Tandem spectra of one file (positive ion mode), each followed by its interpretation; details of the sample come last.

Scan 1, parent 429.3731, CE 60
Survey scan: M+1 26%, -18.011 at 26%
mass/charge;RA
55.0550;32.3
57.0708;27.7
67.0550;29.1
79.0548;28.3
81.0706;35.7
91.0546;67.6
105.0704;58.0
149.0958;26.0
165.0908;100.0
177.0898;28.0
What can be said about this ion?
Ion formula probably C29H49O2+. A better scan would help confirm this. Elutes at 12.7 min.
Peak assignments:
  m/z 55.0550 C4H7+
  m/z 57.0708 C4H9+
  m/z 67.0550 C5H7+
  m/z 79.0548 C6H7+
  m/z 81.0706 C6H9+
  m/z 91.0546 C7H7+
  m/z 105.0704 C8H9+
  m/z 149.0958 C10H13O+
  m/z 165.0908 C10H13O2+

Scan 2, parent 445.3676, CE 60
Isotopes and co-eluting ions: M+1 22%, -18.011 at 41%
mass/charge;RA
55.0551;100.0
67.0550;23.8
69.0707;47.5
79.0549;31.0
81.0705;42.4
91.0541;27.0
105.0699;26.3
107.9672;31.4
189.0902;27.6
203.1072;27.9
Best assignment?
Ion formula probably C29H49O3+. Elutes at 12.6 min.
Peak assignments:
  m/z 55.0551 C4H7+
  m/z 67.0550 C5H7+
  m/z 69.0707 C5H9+
  m/z 79.0549 C6H7+
  m/z 81.0705 C6H9+
  m/z 91.0541 C7H7+
  m/z 105.0699 C8H9+
  m/z 203.1072 C13H15O2+

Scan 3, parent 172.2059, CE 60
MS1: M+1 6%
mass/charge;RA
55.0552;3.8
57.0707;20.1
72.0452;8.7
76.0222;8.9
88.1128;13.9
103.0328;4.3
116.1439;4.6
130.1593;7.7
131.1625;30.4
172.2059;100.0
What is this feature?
C11H26N+; most likely C11H25N as [M+H]+. No structure assigned. Elutes at 12.4 min.

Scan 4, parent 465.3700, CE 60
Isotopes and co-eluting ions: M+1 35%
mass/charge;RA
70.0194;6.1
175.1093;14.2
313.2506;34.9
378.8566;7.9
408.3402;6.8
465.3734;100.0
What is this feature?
Ion formula probably C30H50NaO2+. Likely class: Prenol lipids. Elutes at 12.6 min.
Peak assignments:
  m/z 175.1093 C10H16NaO+
  m/z 313.2506 C20H34NaO+ loss of C10H16O
  m/z 465.3734 precursor

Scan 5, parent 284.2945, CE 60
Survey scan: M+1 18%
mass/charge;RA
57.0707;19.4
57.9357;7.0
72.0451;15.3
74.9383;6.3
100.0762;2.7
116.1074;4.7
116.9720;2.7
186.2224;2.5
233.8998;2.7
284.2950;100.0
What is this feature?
Tentatively N,N-dimethylhexadecanamide, CCCCCCCCCCCCCCCC(=O)N(C)C or a related isomer (C18H37NO, [M+H]+). Likely class: Fatty Acyls. Elutes at 12.6 min.
Chance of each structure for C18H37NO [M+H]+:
  0.58 N,N-dimethylhexadecanamide, CCCCCCCCCCCCCCCC(=O)N(C)C
  0.42 not listed
Peak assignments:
  m/z 57.0707 C4H9+
  m/z 72.0451 C3H6NO+
  m/z 100.0762 C5H10NO+ loss of C13H28
  m/z 116.1074 C6H14NO+ loss of C12H24
  m/z 186.2224 C12H28N+ loss of C6H10O
  m/z 284.2950 precursor

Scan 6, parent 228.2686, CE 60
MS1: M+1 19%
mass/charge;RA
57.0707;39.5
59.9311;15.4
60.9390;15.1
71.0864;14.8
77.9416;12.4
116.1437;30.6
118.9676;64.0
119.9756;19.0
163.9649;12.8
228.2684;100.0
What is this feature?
Ion formula probably C15H34N+. Elutes at 12.8 min.

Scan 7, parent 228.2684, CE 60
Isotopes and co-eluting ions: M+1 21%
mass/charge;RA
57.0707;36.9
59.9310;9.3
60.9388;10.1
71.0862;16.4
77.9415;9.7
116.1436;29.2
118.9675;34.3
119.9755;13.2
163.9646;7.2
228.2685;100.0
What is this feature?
Ion formula probably C15H34N+. Elutes at 13.0 min.

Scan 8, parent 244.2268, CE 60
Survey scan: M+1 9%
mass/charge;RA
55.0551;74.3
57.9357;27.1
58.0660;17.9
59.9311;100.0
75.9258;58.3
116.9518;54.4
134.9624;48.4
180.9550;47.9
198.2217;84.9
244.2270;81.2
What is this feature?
C14H30NO2+; most likely C14H29NO2 as [M+H]+. No structure assigned. Much of the strong signal is not assigned to this ion. Elutes at 12.9 min.

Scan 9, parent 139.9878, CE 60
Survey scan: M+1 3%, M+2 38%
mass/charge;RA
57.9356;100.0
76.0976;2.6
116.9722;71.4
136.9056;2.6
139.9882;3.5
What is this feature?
Likely inorganic or metal-containing ion. Elutes at 12.9 min.

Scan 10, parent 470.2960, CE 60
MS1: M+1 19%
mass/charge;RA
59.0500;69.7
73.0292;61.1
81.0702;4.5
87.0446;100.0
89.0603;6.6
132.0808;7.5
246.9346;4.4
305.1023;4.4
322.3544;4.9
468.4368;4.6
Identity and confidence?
Ion formula probably C21H44NO10+. Elutes at 12.7 min.
Peak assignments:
  m/z 59.0500 C3H7O+
  m/z 73.0292 C3H5O2+
  m/z 81.0702 C6H9+
  m/z 87.0446 C4H7O2+
  m/z 89.0603 C4H9O2+

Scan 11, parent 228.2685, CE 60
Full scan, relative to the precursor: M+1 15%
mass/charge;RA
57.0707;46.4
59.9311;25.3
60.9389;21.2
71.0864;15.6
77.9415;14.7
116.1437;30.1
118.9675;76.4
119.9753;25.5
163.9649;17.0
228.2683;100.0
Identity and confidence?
Ion formula probably C15H34N+. Much of the strong signal is not assigned to this ion. Elutes at 12.5 min.

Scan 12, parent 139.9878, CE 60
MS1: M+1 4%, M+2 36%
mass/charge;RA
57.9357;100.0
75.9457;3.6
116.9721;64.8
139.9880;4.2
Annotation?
Likely inorganic or metal-containing ion. Elutes at 12.5 min.

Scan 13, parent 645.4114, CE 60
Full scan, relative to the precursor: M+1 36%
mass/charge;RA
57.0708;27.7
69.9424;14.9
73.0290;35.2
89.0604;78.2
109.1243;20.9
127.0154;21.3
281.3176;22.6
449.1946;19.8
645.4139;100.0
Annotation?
By mass alone: 89.0604 C4H9O2+, 73.0290 C3H5O2+. Elutes at 12.8 min.

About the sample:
Organism or sample type: Rattus norvegicus
Acquired on: Thermo Q Exactive Orbitrap
This injection: time: 2 weeks; health: CCl4-induced liver fibrosis; dose: 100 mg/kg body weight; material: feces; chromatography: Reversed phase; ACQUITY UPLC HSS T3 (100 x 2.1mm, 1.8um)
Study: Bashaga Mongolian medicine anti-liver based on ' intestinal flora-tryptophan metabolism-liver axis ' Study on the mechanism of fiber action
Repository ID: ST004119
